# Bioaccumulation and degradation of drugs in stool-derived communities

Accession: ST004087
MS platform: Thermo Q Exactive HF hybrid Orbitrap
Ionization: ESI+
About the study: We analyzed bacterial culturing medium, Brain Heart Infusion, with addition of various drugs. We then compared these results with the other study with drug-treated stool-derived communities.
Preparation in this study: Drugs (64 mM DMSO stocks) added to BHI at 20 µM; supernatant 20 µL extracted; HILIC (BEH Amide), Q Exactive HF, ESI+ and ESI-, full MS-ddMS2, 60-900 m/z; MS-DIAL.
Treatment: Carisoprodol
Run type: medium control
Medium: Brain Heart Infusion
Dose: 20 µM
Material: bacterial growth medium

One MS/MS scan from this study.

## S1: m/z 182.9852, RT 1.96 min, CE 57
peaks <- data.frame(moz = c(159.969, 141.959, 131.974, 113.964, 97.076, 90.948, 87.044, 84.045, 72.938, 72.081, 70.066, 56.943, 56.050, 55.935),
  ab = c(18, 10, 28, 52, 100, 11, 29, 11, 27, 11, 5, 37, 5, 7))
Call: Reads as iron adduct ion (FeC5H7N2O2+). Confidence 0.92. The spectrum may be mixed.
